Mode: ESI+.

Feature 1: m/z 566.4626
(81.0700, 1) | (84.0809, 2) = C5H10N+ | (86.0965, 3) = C5H12N+ | (88.0757, 3) = C4H10NO+ | (89.0597, 3) | (93.0698, 1) | (95.0492, 1) | (95.0855, 2) = C7H11+ | (102.0914, 2) = C5H12NO+ | (105.0699, 1) | (107.0853, 1) | (109.0646, 1) | (109.1012, 1) | (114.0914, 3) = C6H12NO+ | (121.1010, 1) | (123.0805, 1) | (131.0856, 1) | (132.1019, 2) = C6H14NO2+ | (133.0860, 1) | (133.1014, 1) | (135.0803, 1) | (146.1175, 3) = C7H16NO2+ | (220.1548, 1) | (221.1535, 1) = C14H21O2+ | (234.1696, 1) | (240.2687, 2) = C16H34N+ | (266.2843, 2) = C18H36N+ | (268.2999, 2) = C18H38N+ | (284.2948, 17) = C18H38NO+ | (328.3210, 26) = C20H42NO2+ | (372.3472, 9) = C22H46NO3+ | (416.3735, 29) = C24H50NO4+ | (460.3997, 4) = C26H54NO5+ | (504.4258, 6) = C28H58NO6+ loss of C2H6O2 | (548.4512, 4) = C30H62NO7+ loss of H2O | (566.4628, 100) = C30H64NO8+ precursor
Annotation: Tentative composition C30H64NO8+. Retention time: 577 s.
Possible structures for C30H63NO8 [M+H]+ (probability): CCCCCCCCCCCCCCN(CCOCCOCCOCCO)CCOCCOCCOCCO (in silico) 22%; none of these 78%

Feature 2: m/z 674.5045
(81.0700, 4) = C6H9+ | (87.0441, 3) | (93.0699, 2) | (95.0855, 3) | (97.0648, 4) = C6H9O+ | (99.0805, 8) = C6H11O+ | (101.0961, 5) = C6H13O+ | (107.0856, 3) | (109.1011, 2) | (115.0754, 20) = C6H11O2+ | (117.0910, 100) = C6H13O2+ | (119.0856, 2) | (121.1012, 2) | (141.1274, 3) | (175.1329, 40) = C9H19O3+ | (233.1747, 14) = C12H25O4+ | (277.2163, 6) = C18H29O2+ | (278.2197, 4) | (291.2218, 3) | (295.2267, 11) = C18H31O3+ | (296.2302, 9)
Annotation: Tentatively PPG (11), CC(O)COC(C)COC(C)COC(C)COC(C)COC(C)COC(C)COC(C)COC(C)COC(C)COC(C)CO (C33H68O12, [M+NH4]+). Likely class: Organooxygen compounds. Retention time: 580 s.
Possible structures for C33H68O12 [M+NH4]+ (probability): PPG (11), CC(O)COC(C)COC(C)COC(C)COC(C)COC(C)COC(C)COC(C)COC(C)COC(C)COC(C)CO 69%; none of these 31%

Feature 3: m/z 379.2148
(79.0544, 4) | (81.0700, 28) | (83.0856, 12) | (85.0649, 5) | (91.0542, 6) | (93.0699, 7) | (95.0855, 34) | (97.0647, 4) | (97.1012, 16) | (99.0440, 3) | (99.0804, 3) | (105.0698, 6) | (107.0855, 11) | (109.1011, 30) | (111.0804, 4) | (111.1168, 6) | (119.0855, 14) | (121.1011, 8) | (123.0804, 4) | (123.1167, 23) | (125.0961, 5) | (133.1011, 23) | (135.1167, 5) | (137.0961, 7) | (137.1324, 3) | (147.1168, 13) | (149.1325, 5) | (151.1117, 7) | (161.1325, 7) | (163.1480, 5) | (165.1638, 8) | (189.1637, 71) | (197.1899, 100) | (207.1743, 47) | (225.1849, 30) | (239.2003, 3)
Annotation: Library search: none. Candidate ion formulas, none certain: C21H32ClN2O2+ (score 0.29, explains 100%). By mass alone: 165.1638 C12H21+, 163.1480 C12H19+, 161.1325 C12H17+, 151.1117 C10H15O+, 149.1325 C11H17+, 147.1168 C11H15+, 137.0961 C9H13O+, 135.1167 C10H15+, 133.1011 C10H13+, 125.0961 C8H13O+, 123.1167 C9H15+, 119.0855 C9H11+, 111.1168 C8H15+, 109.1011 C8H13+, 107.0855 C8H11+, 105.0698 C8H9+, 97.1012 C7H13+, 95.0855 C7H11+, 93.0699 C7H9+, 91.0542 C7H7+, 85.0649 C5H9O+, 83.0856 C6H11+, 81.0700 C6H9+. Retention time: 580 s.

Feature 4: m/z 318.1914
(93.0699, 2) | (95.0855, 2) | (107.0855, 5) = C8H11+ | (113.0596, 7) = C6H9O2+ | (121.1011, 33) | (131.0854, 4) | (135.0803, 4) = C9H11O+ | (149.0961, 95) = C10H13O+ | (163.0753, 5) = C10H11O2+ | (177.0909, 100) | (181.1221, 15) = C11H17O2+ | (191.1065, 20) = C12H15O2+ | (195.1014, 2) | (195.1379, 2) | (205.0859, 2) | (209.1171, 91) = C12H17O3+ | (223.1691, 3) | (237.1121, 71) = C13H17O4+ loss of C2H11NO2 | (241.1433, 32) = C13H21O4+ loss of C2H7NO2 | (269.1383, 67) = C14H21O5+ loss of CH7NO
Annotation: Likely formula C15H24O6 ([M+NH4]+, ion C15H28NO6+). Retention time: 572 s.

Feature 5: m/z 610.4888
(81.0701, 1) | (84.0809, 3) = C5H10N+ | (86.0965, 3) = C5H12N+ | (87.0441, 2) = C4H7O2+ | (89.0597, 4) | (93.0700, 1) | (95.0855, 1) = C7H11+ | (99.0441, 2) = C5H7O2+ | (105.0701, 1) | (107.0854, 1) | (109.0648, 1) | (109.1012, 1) | (114.0914, 5) = C6H12NO+ | (119.0856, 1) | (121.0649, 1) | (121.1011, 1) | (123.0805, 2) = C8H11O+ | (133.1010, 1) | (137.0962, 1) | (193.1586, 2) = C13H21O+ | (220.1553, 2) = C10H22NO4+ | (221.1535, 4) = C14H21O2+ | (234.1702, 1) = C11H24NO4+ | (235.1316, 1) | (239.1636, 2) = C14H23O3+ | (240.2685, 3) = C16H34N+ | (266.2842, 4) = C18H36N+ | (268.3002, 4) = C18H38N+ | (284.2947, 6) = C18H38NO+ | (328.3210, 7) = C20H42NO2+ | (372.3474, 6) = C22H46NO3+ | (416.3735, 37) = C24H50NO4+ | (460.3998, 27) = C26H54NO5+ | (504.4262, 2) = C28H58NO6+ | (548.4516, 1) | (610.4890, 100) = C32H68NO9+ precursor
Annotation: Tentative composition C32H68NO9+. Retention time: 577 s.
Possible structures for C32H67NO9 [M+H]+ (probability): CCCCCCCCCCCCCCN(CCOCCOCCOCCO)CCOCCOCCOCCOCCO (in silico) 14%; none of these 86%

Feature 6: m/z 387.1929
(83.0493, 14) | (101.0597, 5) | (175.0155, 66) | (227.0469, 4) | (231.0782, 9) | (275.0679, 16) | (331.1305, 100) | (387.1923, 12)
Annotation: Tentative composition C21H27N2O5+. A better scan would help confirm this. Retention time: 579 s.

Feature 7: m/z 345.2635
(79.0544, 20) = C6H7+ | (81.0700, 43) = C6H9+ | (83.0856, 14) = C6H11+ | (85.1013, 52) = C6H13+ | (91.0542, 14) = C7H7+ | (93.0699, 37) = C7H9+ | (95.0855, 51) = C7H11+ | (97.0648, 14) = C6H9O+ | (97.1012, 20) = C7H13+ | (99.0804, 15) = C6H11O+ | (105.0699, 17) = C8H9+ | (107.0855, 32) = C8H11+ | (109.1012, 23) = C8H13+ | (113.0960, 47) = C7H13O+ | (119.0855, 19) = C9H11+ | (121.1011, 63) | (125.0961, 23) = C8H13O+ | (131.0856, 17) = C10H11+ | (133.1012, 18) = C10H13+ | (135.0804, 15) = C9H11O+ | (135.1167, 18) = C10H15+ | (139.1117, 53) = C9H15O+ | (141.1273, 19) = C9H17O+ | (147.1168, 25) = C11H15+ | (149.0961, 30) = C10H13O+ | (151.1117, 13) = C10H15O+ | (155.1066, 21) = C9H15O2+ | (161.1326, 13) = C12H17+ | (165.1274, 28) = C11H17O+ | (167.1067, 16) = C10H15O2+ | (183.1378, 26) = C11H19O2+ | (185.1169, 18) = C10H17O3+ | (217.1431, 18) = C11H21O4+ | (277.2162, 100) = C18H29O2+ loss of CH8O3 | (295.2267, 49) = C18H31O3+ loss of CH6O2 | (309.2424, 40) = C19H33O3+ loss of 2 H2O
Annotation: Tentatively the lipid FA 18:1;O3 methyl ester (C19H36O5, [M+H]+). Retention time: 581 s.

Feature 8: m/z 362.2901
(79.0543, 8) = C6H7+ | (81.0700, 17) = C6H9+ | (83.0856, 9) = C6H11+ | (85.1012, 37) = C6H13+ | (93.0698, 14) = C7H9+ | (95.0854, 26) = C7H11+ | (97.1011, 14) = C7H13+ | (99.0804, 8) = C6H11O+ | (107.0854, 16) = C8H11+ | (109.1011, 12) = C8H13+ | (113.0960, 45) = C7H13O+ | (121.1011, 29) | (125.0960, 18) = C8H13O+ | (131.0854, 8) = C10H11+ | (133.1011, 8) = C10H13+ | (135.1167, 10) = C10H15+ | (139.1116, 31) = C9H15O+ | (141.1272, 13) = C9H17O+ | (147.1167, 14) = C11H15+ | (149.0960, 17) = C10H13O+ | (155.1066, 13) = C9H15O2+ | (161.1324, 8) = C12H17+ | (165.1273, 19) = C11H17O+ | (167.1066, 13) = C10H15O2+ | (169.1222, 7) = C10H17O2+ | (183.1378, 18) = C11H19O2+ | (185.1172, 28) = C10H17O3+ | (189.1121, 10) = C9H17O4+ | (193.1222, 10) = C12H17O2+ | (203.1274, 13) = C10H19O4+ | (217.1433, 18) = C11H21O4+ | (259.2055, 14) = C18H27O+ | (277.2161, 100) = C18H29O2+ loss of CH11NO3 | (291.2317, 8) = C19H31O2+ loss of H9NO3 | (295.2267, 95) = C18H31O3+ loss of CH9NO2 | (309.2422, 79) = C19H33O3+ loss of 2 H2O + NH3
Annotation: Tentatively the lipid FA 18:1;O3 methyl ester (C19H36O5, [M+NH4]+). Retention time: 582 s.

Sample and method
Source given for the study: environmental samples
Acquired on: Q Exactive
Preparation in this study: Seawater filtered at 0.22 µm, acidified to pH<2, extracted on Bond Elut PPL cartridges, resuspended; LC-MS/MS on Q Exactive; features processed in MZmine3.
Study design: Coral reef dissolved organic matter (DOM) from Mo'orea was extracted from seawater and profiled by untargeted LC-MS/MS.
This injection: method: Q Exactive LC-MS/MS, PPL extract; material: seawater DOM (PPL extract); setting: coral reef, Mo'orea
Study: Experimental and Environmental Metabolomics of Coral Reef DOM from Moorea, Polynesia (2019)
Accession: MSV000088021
